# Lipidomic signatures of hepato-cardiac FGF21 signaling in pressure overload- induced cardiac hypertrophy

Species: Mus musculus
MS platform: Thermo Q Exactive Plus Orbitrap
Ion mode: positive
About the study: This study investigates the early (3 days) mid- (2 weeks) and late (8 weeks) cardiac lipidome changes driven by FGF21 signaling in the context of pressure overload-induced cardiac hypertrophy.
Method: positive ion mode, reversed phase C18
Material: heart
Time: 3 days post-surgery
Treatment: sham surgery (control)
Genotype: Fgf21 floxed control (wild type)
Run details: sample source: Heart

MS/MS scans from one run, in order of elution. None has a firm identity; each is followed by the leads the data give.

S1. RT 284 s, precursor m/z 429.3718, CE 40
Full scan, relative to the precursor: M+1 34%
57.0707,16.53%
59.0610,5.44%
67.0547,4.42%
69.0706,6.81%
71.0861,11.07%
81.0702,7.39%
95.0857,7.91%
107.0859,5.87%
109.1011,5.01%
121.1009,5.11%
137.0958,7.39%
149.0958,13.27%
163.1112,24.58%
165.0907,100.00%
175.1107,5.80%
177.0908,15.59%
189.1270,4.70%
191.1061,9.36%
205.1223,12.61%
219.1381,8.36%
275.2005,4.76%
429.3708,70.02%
Tentative formulas, best first: C29H49O2+ (85% of fragment height). Assuming C29H49O2+: fragment formulas: 275.2005 C18H27O2+, 219.1381 C14H19O2+, 205.1223 C13H17O2+, 191.1061 C12H15O2+, 189.1270 C13H17O+, 177.0908 C11H13O2+, 165.0907 C10H13O2+, 149.0958 C10H13O+, 137.0958 C9H13O+, 121.1009 C9H13+, 109.1011 C8H13+, 107.0859 C8H11+, 95.0857 C7H11+, 81.0702 C6H9+, 71.0861 C5H11+, 69.0706 C5H9+, 67.0547 C5H7+, 57.0707 C4H9+. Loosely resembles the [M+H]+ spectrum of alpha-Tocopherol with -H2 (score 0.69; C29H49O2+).

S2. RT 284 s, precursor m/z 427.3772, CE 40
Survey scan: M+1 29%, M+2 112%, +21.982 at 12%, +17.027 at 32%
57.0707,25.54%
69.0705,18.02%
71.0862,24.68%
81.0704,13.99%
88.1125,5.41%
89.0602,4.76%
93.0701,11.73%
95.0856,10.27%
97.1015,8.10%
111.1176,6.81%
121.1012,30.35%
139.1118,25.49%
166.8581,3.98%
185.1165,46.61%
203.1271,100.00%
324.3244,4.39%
Likely formula C26H50O4 ([M+H]+, ion C26H51O4+). Likely class: Fatty Acyls. (p = 0.97).
Possible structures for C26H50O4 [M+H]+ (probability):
bis (2ethylhexyl) sebacate, CCCCC(CC)COC(=O)CCCCCCCCC(=O)OCC(CC)CCCC, p=0.11
Dioctyl sebacate, CCCCCCCCOC(=O)CCCCCCCCC(=O)OCCCCCCCC, p=0.08
something else, p=0.81
Fragment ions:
139.1118 C9H15O+
121.1012 C9H13+
111.1176 C8H15+
97.1015 C7H13+
95.0856 C7H11+
93.0701 C7H9+
81.0704 C6H9+
71.0862 C5H11+
69.0705 C5H9+
57.0707 C4H9+

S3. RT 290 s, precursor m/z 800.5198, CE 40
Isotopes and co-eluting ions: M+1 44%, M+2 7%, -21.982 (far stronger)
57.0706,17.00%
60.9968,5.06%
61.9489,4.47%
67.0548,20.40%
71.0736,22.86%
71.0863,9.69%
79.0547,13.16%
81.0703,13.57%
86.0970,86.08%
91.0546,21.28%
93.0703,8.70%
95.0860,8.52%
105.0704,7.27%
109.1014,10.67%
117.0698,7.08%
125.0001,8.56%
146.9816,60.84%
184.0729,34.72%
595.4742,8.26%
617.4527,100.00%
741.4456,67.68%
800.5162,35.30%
Likely formula C44H76NO8P ([M+Na]+, ion C44H76NNaO8P+). Likely class: Glycerophospholipids. (p = 0.97).
Fragment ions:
800.5162 C44H76NNaO8P+ precursor
741.4456 C41H67NaO8P+
146.9816 C2H5NaO4P+
117.0698 C9H9+
109.1014 C8H13+
105.0704 C8H9+
95.0860 C7H11+
93.0703 C7H9+
91.0546 C7H7+
86.0970 C5H12N+
81.0703 C6H9+
79.0547 C6H7+
71.0863 C5H11+
67.0548 C5H7+
57.0706 C4H9+

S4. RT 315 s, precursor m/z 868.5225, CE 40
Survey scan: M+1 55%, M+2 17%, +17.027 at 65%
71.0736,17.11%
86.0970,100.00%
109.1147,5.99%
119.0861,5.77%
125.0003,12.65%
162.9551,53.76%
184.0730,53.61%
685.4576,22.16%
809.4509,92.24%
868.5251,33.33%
Neutral losses: C3H9N to 809.4509. Small ions: 119.0861 C9H11+, 86.0970 C5H12N+.

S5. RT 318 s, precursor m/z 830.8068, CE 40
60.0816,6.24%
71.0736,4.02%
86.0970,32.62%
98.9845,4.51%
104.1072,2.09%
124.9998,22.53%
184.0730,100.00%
Small ions: 86.0970 C5H12N+, 60.0816 C3H10N+. The spectrum may be mixed.

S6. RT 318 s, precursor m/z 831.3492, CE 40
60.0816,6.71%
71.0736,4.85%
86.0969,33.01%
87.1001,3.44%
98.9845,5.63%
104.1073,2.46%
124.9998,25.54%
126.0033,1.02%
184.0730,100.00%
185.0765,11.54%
Small ions: 86.0969 C5H12N+, 60.0816 C3H10N+. The spectrum may be mixed.

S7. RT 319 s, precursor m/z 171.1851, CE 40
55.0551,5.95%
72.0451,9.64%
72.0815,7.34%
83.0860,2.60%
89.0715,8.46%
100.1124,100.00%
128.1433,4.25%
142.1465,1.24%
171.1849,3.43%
Likely formula C10H22N2 ([M+H]+, ion C10H23N2+). (p = 0.89).
Fragment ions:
171.1849 C10H23N2+ precursor
128.1433 C8H18N+
100.1124 C6H14N+
72.0815 C4H10N+
55.0551 C4H7+

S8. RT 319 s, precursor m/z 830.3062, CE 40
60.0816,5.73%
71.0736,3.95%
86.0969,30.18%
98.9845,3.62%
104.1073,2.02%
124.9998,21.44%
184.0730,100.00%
Small ions: 86.0969 C5H12N+, 60.0816 C3H10N+. The spectrum may be mixed.
